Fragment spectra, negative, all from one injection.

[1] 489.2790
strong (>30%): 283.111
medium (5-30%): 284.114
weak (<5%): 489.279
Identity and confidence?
C28H42O5P-; most likely C28H43O5P as [M-H]-. No structure assigned. (p = 0.78). Observed at 7.0 min.
Peak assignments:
- m/z 489.279 precursor
- m/z 283.111 C14H20O4P-

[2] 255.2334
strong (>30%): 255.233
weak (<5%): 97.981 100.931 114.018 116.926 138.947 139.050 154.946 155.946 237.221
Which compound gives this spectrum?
Best ion formula, uncertain: C16H31O2-. A better scan would help confirm this. Observed at 7.0 min.

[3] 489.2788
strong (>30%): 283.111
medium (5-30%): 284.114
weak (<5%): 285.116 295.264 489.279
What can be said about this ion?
C28H42O5P-; most likely C28H43O5P as [M-H]-. No structure assigned. (p = 0.78). Observed at 7.1 min.
Peak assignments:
- m/z 489.279 precursor
- m/z 283.111 C14H20O4P-

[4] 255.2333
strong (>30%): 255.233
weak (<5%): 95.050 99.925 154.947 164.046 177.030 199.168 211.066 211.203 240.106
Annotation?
Precursor loses C4H8 to 199.168. Observed at 7.1 min.

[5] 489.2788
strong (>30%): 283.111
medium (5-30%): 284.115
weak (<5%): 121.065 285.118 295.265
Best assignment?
C28H42O5P-; most likely C28H43O5P as [M-H]-. No structure assigned. (p = 0.77). Observed at 7.1 min.
Peak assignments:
- m/z 283.111 C14H20O4P-

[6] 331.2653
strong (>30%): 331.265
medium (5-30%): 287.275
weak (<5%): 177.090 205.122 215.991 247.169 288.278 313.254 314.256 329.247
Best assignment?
C22H35O2-; most likely C22H36O2 as [M-H]-. No structure assigned. Observed at 7.1 min.

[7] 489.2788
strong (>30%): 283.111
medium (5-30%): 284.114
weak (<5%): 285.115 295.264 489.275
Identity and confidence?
C28H42O5P-; most likely C28H43O5P as [M-H]-. No structure assigned. (p = 0.78). Observed at 7.1 min.
Peak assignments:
- m/z 489.275 precursor
- m/z 283.111 C14H20O4P-

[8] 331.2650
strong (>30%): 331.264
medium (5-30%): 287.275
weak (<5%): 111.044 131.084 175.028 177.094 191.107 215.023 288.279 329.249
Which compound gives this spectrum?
Best ion formula, uncertain: C22H35O2-. Observed at 7.1 min.

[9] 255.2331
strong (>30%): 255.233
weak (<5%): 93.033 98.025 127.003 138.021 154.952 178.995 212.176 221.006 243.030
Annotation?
No annotation. Observed at 7.1 min.

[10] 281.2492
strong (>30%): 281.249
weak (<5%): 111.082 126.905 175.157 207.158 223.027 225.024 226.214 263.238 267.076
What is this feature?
Composition C18H33O2-; not identified further. A better scan would help confirm this. Observed at 7.1 min.

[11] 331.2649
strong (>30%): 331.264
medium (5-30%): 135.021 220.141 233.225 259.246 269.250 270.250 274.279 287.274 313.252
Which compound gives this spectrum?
Best ion formula, uncertain: C22H35O2-. A better scan would help confirm this. Observed at 7.1 min.

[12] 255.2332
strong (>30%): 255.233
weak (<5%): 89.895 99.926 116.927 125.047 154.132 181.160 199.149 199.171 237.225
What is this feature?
Formula candidates: C16H31O2- (24% of fragment height). The first would be C16H32O2 as [M-H]-. Assuming C16H31O2-: fragments: 237.225 C16H29O-, 199.171 C12H23O2-, 181.160 C12H21O-. Precursor loses C4H8 to 199.171. Observed at 7.1 min.

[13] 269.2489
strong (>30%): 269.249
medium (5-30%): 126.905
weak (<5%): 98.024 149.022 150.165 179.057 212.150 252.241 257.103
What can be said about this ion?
Best ion formula, uncertain: C17H33O2-. A better scan would help confirm this. Observed at 7.2 min.

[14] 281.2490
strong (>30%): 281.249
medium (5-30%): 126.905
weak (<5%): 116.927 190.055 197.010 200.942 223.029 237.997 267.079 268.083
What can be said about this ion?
Composition C18H33O2-; not identified further. A better scan would help confirm this. Observed at 7.2 min.

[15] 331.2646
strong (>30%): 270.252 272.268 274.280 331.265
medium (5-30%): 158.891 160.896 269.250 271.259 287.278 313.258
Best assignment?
Best ion formula, uncertain: C22H35O2-. A better scan would help confirm this. Some main peaks are unassigned, so the spectrum may be mixed. Observed at 7.2 min.

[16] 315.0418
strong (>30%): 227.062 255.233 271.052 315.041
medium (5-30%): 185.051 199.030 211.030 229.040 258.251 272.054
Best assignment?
Precursor loses CO2 to 271.052, C3H2O3 to 229.040. Observed at 7.2 min.

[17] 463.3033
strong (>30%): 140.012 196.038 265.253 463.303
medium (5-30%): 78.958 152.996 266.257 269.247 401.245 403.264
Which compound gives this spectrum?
Probably LPE O-18:2, C23H46NO6P, as [M-H]-. What was isolated is the M+1 isotope of that ion. (p = 0.79). Observed at 7.2 min.

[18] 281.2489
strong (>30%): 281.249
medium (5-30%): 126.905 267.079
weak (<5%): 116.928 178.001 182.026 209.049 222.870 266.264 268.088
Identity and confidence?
Composition C18H33O2-; not identified further. A better scan would help confirm this. Observed at 7.2 min.

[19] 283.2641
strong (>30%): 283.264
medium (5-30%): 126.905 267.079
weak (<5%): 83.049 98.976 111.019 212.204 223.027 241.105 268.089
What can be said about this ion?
Not annotated. Observed at 7.2 min.

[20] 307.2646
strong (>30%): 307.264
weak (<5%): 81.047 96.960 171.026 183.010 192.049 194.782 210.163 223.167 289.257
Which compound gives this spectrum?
Unknown. Observed at 7.2 min.

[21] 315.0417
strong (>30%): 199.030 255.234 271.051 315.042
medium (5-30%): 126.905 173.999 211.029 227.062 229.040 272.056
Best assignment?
Precursor loses CO2 to 271.051, C3H2O3 to 229.040. Observed at 7.2 min.

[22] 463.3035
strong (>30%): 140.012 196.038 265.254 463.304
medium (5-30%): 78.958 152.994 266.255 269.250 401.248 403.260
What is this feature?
Probably LPE O-18:2, C23H46NO6P, as [M-H]-. What was isolated is the M+1 isotope of that ion. (p = 0.79). Observed at 7.2 min.

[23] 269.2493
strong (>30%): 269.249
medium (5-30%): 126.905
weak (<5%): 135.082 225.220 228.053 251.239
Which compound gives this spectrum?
Best ion formula, uncertain: C17H33O2-. Observed at 7.2 min.

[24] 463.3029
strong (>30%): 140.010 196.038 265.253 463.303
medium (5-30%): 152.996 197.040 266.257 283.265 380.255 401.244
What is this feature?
Probably LPE O-18:2, C23H46NO6P, as [M-H]-. What was isolated is the M+1 isotope of that ion. (p = 0.72). Observed at 7.2 min.

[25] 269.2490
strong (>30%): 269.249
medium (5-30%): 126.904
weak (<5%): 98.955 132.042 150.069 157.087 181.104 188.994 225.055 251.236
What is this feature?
Best ion formula, uncertain: C17H33O2-. A better scan would help confirm this. Observed at 7.2 min.

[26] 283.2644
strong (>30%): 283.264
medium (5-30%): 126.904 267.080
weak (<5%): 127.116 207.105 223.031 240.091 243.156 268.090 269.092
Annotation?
Composition C18H35O2-; not identified further. A better scan would help confirm this. Observed at 7.3 min.

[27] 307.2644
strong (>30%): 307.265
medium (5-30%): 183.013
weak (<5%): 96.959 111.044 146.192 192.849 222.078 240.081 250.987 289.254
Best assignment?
Precursor loses H2O to 289.254. Observed at 7.3 min.

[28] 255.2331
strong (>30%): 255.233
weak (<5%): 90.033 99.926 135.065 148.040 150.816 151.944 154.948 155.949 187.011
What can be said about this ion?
Best ion formula, uncertain: C16H31O2-. This spectrum alone may not be enough to confirm it. Observed at 7.3 min.

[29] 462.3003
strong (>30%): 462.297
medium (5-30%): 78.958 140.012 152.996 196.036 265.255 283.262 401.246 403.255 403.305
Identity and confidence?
A weak lead: LPE O-18:2, C23H46NO6P, [M-H]-. (p = 0.59). Observed at 7.3 min.
Peak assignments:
- m/z 462.297 precursor
- m/z 401.246 C21H38O5P- (loss of C2H7NO)
- m/z 283.262 C18H35O2-
- m/z 265.255 C18H33O-
- m/z 196.036 C5H11NO5P-
- m/z 152.996 C3H6O5P-
- m/z 140.012 C2H7NO4P-
- m/z 78.958 O3P-

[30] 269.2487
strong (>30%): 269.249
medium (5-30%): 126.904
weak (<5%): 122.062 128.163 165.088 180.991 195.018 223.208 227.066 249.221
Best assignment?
Best ion formula, uncertain: C17H33O2-. A better scan would help confirm this. Observed at 7.3 min.

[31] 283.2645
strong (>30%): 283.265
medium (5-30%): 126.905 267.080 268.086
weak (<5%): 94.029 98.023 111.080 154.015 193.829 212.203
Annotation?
Composition C18H35O2-; not identified further. A better scan would help confirm this. Observed at 7.3 min.

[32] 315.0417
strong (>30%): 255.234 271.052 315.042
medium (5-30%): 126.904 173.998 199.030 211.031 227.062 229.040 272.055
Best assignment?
Precursor loses CO2 to 271.052, C3H2O3 to 229.040. Observed at 7.3 min.

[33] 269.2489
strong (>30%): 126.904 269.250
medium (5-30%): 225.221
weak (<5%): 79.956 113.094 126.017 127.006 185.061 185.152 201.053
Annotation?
Best ion formula, uncertain: C17H33O2-. A better scan would help confirm this. Observed at 7.3 min.

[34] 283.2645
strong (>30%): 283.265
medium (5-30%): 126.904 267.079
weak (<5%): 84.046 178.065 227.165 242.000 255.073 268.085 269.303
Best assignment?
Composition C18H35O2-; not identified further. A better scan would help confirm this. Observed at 7.3 min.
